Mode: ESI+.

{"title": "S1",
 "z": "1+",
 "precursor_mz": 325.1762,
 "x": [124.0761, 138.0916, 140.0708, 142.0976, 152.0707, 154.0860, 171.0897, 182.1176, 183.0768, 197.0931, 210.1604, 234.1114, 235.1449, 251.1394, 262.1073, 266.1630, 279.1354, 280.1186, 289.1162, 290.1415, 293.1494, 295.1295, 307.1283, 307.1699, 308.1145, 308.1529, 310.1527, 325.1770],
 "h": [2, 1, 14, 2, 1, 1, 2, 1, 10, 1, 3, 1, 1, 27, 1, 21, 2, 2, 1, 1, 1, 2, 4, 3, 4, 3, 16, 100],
 "assignment": ["C7H10NO+", "C8H12NO+ loss of C8H13NO4", "C7H10NO2+ loss of C9H15NO3", "", "C8H10NO2+ loss of C8H15NO3", "C8H12NO2+ loss of C8H13NO3", "", "C10H16NO2+ loss of C6H9NO3", "C8H11N2O3+ loss of C8H14O2", "C9H13N2O3+ loss of C7H12O2", "", "", "C13H19N2O2+ loss of C3H6O3", "C13H19N2O3+ loss of C3H6O2", "C14H16NO4+ loss of C2H9NO", "C14H22N2O3+•", "", "C14H18NO5+ loss of C2H7N", "", "", "C15H21N2O4+ loss of CH4O", "C14H19N2O5+ loss of C2H6", "", "", "", "", "C15H22N2O5+•", "precursor"]}
Annotation: Tentative composition C16H25N2O5+. Confidence 0.69. tR 200 s.

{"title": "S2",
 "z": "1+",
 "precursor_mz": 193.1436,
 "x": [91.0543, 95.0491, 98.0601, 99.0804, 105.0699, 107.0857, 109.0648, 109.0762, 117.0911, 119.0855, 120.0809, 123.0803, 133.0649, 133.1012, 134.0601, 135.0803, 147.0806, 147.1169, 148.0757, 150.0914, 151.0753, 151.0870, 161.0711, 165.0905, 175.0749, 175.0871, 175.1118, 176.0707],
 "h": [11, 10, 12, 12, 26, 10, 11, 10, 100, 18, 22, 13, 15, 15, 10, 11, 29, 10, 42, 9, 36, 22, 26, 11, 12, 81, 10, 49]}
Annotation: Small ions: 120.0809 C8H10N+, 117.0911 C6H13O2+, 109.0762 C6H9N2+. Formula: undetermined. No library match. tR 200 s.

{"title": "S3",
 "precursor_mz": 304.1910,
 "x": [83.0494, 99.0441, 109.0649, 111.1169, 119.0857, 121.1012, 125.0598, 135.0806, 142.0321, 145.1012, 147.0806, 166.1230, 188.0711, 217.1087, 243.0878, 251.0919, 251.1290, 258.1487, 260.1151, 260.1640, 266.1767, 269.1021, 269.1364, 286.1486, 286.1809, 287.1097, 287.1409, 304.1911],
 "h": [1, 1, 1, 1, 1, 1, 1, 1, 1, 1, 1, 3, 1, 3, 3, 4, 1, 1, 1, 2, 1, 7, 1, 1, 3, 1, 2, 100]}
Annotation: Precursor loses H2O to 286.1809, C2H6O to 258.1487. Small ions: 166.1230 C10H16NO+, 135.0806 C9H11O+, 125.0598 C7H9O2+, 119.0857 C9H11+, 111.1169 C8H15+, 109.0649 C7H9O+, 99.0441 C5H7O2+, 83.0494 C5H7O+. Formula: undetermined. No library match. tR 206 s.

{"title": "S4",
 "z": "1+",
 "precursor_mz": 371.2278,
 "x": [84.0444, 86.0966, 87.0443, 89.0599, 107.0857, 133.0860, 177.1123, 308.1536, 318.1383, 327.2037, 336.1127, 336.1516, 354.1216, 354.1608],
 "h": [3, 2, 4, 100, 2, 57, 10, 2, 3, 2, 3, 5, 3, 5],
 "assignment": ["", "", "C4H7O2+", "C4H9O2+", "", "", "C8H17O4+ loss of C8H18O5", "", "", "", "", "", "", ""]}
Annotation: [M+H]+ of C16H34O9, probably Octaethylene glycol, OCCOCCOCCOCCOCCOCCOCCOCCO. Class: Organooxygen compounds. Confidence 0.89. tR 208 s.
Ranked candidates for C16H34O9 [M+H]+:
- Octaethylene glycol, OCCOCCOCCOCCOCCOCCOCCOCCO: 89%
- other: 11%

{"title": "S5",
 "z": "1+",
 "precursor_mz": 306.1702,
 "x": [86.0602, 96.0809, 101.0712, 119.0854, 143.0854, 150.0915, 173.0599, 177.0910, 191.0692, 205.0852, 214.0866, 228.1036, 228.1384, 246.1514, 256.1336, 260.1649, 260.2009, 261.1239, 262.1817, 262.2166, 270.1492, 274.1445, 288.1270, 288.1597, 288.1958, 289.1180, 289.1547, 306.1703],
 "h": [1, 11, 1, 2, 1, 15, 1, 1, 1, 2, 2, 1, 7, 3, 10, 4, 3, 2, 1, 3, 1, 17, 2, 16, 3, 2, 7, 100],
 "assignment": ["C4H8NO+", "C6H10N+", "", "C9H11+ loss of C8H13NO4", "C11H11+ loss of C6H13NO4", "C9H12NO+ loss of C8H12O3", "C11H9O2+ loss of C6H15NO2", "C11H13O2+ loss of C6H11NO2", "", "C12H13O3+ loss of C5H11NO", "", "", "C15H18NO+ loss of C2H6O3", "", "C16H18NO2+ loss of CH6O2", "C16H22NO2+ loss of CH2O2", "", "", "", "", "C17H20NO2+ loss of 2 H2O", "C16H20NO3+ loss of CH4O", "", "C17H22NO3+ loss of H2O", "", "", "", "precursor"]}
Annotation: Ion C17H24NO4+, likely [M+H]+ of C17H23NO4; structure open. Confidence 0.85. tR 208 s.

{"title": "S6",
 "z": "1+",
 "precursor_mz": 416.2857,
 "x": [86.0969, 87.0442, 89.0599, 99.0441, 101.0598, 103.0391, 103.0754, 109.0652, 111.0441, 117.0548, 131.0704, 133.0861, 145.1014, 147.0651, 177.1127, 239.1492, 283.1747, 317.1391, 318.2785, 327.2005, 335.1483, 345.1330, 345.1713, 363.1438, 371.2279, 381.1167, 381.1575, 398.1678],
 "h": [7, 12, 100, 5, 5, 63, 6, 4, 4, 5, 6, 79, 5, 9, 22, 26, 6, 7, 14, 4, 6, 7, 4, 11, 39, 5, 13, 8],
 "assignment": ["", "C4H7O2+", "C4H9O2+", "C5H7O2+", "C5H9O2+", "C4H7O3+", "C5H11O2+", "C7H9O+", "C6H7O2+", "C5H9O3+", "C6H11O3+", "", "", "C6H11O4+", "C8H17O4+", "C10H23O6+ loss of C8H19NO3", "C12H27O7+ loss of C6H15NO2", "", "", "", "", "", "", "", "C16H35O9+ loss of C2H7N", "", "", ""]}
Annotation: Ion C18H42NO9+, likely [M+NH4]+ of C18H38O9; structure open. Class: Organooxygen compounds. Confidence 0.90. tR 209 s.

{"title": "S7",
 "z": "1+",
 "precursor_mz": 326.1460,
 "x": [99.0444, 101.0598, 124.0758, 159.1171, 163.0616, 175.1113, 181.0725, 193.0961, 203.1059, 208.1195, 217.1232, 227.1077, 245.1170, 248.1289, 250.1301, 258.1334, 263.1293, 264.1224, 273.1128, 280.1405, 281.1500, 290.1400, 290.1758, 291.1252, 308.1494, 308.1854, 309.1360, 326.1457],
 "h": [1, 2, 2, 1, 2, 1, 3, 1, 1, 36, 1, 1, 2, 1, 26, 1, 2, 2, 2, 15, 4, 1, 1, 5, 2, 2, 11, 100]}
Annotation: Precursor loses CH2O2 to 280.1405. Formula: undetermined. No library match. tR 211 s.

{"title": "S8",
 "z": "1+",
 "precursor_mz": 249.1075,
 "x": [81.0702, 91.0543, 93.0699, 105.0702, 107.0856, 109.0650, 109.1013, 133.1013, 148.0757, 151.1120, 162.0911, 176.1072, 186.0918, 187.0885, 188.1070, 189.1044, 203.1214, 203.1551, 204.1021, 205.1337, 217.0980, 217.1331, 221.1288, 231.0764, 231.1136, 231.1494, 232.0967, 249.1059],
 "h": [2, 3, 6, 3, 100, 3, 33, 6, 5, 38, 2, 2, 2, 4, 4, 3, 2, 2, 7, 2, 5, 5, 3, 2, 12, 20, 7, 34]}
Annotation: Small ions: 109.1013 C8H13+, 107.0856 C8H11+, 93.0699 C7H9+. Formula: undetermined. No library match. tR 212 s.

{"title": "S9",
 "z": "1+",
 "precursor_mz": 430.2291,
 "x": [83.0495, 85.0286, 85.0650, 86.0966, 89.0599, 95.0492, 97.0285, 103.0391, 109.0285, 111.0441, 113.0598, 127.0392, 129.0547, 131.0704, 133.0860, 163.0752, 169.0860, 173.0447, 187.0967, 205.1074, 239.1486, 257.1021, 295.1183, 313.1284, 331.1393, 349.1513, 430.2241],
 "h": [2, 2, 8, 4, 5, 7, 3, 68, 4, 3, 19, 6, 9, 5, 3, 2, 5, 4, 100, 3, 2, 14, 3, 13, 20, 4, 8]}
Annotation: Small ions: 169.0860 C9H13O3+, 131.0704 C6H11O3+, 129.0547 C6H9O3+, 127.0392 C6H7O3+, 113.0598 C6H9O2+, 103.0391 C4H7O3+, 95.0492 C6H7O+, 85.0650 C5H9O+. Ranked ion formulas (unconfirmed): C17H36NO11+ 0.44. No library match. tR 212 s.

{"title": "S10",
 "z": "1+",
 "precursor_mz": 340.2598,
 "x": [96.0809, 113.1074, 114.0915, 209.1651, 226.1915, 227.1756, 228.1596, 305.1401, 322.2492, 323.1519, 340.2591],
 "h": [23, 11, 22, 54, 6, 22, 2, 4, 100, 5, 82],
 "assignment": ["C6H10N+", "C6H13N2+", "C6H12NO+", "C12H21N2O+ loss of C6H13NO2", "C12H24N3O+ loss of C6H10O2", "C12H23N2O2+ loss of C6H11NO", "", "", "C18H32N3O2+ loss of H2O", "", "precursor"]}
Annotation: [M+H]+ of C18H33N3O3, probably O=C1CCCCCNC(=O)CCCCCNC(=O)CCCCCN1. Class: Lactams. Confidence 0.75. tR 213 s.
Ranked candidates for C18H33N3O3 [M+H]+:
- O=C1CCCCCNC(=O)CCCCCNC(=O)CCCCCN1: 75%
- other: 25%

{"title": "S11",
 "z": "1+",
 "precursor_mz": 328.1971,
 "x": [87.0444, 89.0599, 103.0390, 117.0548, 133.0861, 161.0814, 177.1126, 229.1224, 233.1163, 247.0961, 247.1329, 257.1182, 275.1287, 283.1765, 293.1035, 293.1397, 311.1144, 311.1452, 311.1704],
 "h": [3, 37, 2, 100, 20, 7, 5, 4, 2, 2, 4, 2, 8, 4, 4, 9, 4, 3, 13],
 "assignment": ["", "C4H9O2+", "", "C5H9O3+", "", "C7H13O4+ loss of C6H17NO4", "C8H17O4+ loss of C5H13NO4", "", "", "", "", "", "", "", "", "", "", "", "C13H27O8+ loss of NH3"]}
Annotation: Tentatively COC(=O)COCCOCCOCCOCCOCCO or a related isomer (C13H26O8, [M+NH4]+). Confidence 0.52. tR 213 s.
Ranked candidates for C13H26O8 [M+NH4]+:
- COC(=O)COCCOCCOCCOCCOCCO: 24%
- other: 76%

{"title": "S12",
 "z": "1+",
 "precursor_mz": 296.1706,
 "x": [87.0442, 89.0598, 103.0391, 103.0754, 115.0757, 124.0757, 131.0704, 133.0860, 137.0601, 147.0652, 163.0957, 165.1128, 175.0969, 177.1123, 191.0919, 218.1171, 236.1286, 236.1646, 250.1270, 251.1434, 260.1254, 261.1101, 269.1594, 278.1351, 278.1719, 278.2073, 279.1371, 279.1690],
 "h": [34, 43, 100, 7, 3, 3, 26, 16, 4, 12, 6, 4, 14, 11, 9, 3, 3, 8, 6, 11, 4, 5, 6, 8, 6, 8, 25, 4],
 "assignment": ["C4H7O2+", "C4H9O2+", "C4H7O3+ loss of C8H19NO4", "C5H11O2+ loss of C7H15NO5", "", "", "C6H11O3+ loss of C6H15NO4", "", "", "C6H11O4+ loss of C6H15NO3", "C7H15O4+ loss of C5H11NO3", "", "C8H15O4+ loss of C4H11NO3", "C8H17O4+ loss of C4H9NO3", "C8H15O5+ loss of C4H11NO2", "", "", "", "", "", "", "", "C11H25O7+ loss of HCN", "", "", "", "", ""]}
Annotation: Tentatively 1,4,7,10,13,16-hexaoxacyclooctadecan-2-one, O=C1COCCOCCOCCOCCOCCO1 (C12H22O7, [M+NH4]+). Confidence 0.62. tR 214 s.
Ranked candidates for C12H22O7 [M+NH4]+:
- 1,4,7,10,13,16-hexaoxacyclooctadecan-2-one, O=C1COCCOCCOCCOCCOCCO1: 62%
- other: 38%

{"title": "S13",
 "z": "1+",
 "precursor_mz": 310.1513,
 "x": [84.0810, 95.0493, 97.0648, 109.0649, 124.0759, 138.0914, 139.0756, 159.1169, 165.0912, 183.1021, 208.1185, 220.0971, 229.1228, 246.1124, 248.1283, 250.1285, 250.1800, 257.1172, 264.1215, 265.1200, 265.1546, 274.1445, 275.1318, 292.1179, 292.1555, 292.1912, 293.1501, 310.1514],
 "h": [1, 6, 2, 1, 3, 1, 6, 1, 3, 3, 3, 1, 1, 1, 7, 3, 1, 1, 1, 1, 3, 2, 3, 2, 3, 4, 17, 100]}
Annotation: Small ions: 165.0912 C10H13O2+, 159.1169 C12H15+, 139.0756 C8H11O2+, 138.0914 C8H12NO+, 124.0759 C7H10NO+, 109.0649 C7H9O+, 97.0648 C6H9O+, 95.0493 C6H7O+, 84.0810 C5H10N+. Formula: undetermined. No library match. tR 215 s.

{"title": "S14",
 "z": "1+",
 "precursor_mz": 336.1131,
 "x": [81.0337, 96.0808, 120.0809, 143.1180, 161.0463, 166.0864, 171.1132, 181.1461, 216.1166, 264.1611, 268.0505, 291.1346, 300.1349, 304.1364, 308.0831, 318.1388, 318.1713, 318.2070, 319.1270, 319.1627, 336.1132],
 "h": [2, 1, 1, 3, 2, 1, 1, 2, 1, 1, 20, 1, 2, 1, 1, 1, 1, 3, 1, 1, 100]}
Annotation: Precursor loses C5H8 to 268.0505. Small ions: 171.1132 C8H15N2O2+, 143.1180 C7H15N2O+, 81.0337 C5H5O+. Formula: undetermined. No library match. tR 215 s.

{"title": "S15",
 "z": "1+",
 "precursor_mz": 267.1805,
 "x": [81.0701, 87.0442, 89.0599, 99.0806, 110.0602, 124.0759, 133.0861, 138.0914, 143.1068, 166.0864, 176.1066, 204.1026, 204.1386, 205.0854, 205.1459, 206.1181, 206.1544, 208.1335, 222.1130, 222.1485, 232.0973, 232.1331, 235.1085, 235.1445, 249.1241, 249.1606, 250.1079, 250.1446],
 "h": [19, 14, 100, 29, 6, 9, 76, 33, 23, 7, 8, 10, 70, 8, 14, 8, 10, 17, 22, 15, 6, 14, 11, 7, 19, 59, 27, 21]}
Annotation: Small ions: 166.0864 C9H12NO2+, 138.0914 C8H12NO+, 124.0759 C7H10NO+, 110.0602 C6H8NO+, 89.0599 C4H9O2+. Formula: undetermined. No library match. tR 217 s.

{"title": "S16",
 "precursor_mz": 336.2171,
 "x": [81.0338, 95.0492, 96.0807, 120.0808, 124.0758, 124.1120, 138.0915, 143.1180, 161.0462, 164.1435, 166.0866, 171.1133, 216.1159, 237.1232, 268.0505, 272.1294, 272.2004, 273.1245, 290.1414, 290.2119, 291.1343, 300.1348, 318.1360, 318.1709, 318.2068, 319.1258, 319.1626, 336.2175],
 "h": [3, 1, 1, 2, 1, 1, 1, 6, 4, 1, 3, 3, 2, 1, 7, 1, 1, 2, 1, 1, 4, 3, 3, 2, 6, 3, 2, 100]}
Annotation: Tentative composition C19H30NO4+. This scan alone may not settle the call. tR 218 s.

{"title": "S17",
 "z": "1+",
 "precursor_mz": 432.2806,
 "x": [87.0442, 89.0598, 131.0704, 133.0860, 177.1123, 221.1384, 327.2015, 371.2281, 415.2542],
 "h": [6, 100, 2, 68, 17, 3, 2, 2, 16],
 "assignment": ["C4H7O2+", "C4H9O2+", "", "", "C8H17O4+", "", "", "", "C18H39O10+ loss of NH3"]}
Annotation: [M+NH4]+ of C18H38O10, probably Nonaethylene glycol, OCCOCCOCCOCCOCCOCCOCCOCCOCCO. Class: Organooxygen compounds. Confidence 0.88. tR 219 s.
Ranked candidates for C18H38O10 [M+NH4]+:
- Nonaethylene glycol, OCCOCCOCCOCCOCCOCCOCCOCCOCCO: 88%
- other: 12%

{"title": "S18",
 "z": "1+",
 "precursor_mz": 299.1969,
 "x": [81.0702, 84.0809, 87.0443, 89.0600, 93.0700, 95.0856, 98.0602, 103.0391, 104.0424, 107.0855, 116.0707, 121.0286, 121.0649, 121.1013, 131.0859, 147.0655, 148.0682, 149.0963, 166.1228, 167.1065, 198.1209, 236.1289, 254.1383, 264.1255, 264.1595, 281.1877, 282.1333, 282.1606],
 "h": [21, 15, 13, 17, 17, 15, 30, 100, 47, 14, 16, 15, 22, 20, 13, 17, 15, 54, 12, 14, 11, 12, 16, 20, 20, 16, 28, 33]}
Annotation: Precursor loses H2O + NH3 to 264.1595, C2H7N to 254.1383. Small ions: 166.1228 C10H16NO+, 149.0963 C10H13O+, 147.0655 C6H11O4+, 131.0859 C10H11+, 121.0649 C8H9O+, 116.0707 C5H10NO2+, 107.0855 C8H11+, 103.0391 C4H7O3+, 98.0602 C5H8NO+, 95.0856 C7H11+, 93.0700 C7H9+, 89.0600 C4H9O2+, 87.0443 C4H7O2+, 84.0809 C5H10N+, 81.0702 C6H9+. Formula: undetermined. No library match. tR 219 s.

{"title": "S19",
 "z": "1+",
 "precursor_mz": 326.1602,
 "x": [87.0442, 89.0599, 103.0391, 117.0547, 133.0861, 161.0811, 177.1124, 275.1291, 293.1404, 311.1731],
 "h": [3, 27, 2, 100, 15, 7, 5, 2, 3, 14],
 "assignment": ["", "C4H9O2+", "", "C5H9O3+", "", "C7H13O4+ loss of C9H11NO2", "C8H17O4+ loss of C8H7NO2", "", "", ""]}
Annotation: Tentative composition C16H24NO6+. Confidence 0.68. tR 220 s.

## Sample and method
Source given for the study: Ocean Environmental Samples
MS platform: Q Exactive
Method: Q Exactive
Title: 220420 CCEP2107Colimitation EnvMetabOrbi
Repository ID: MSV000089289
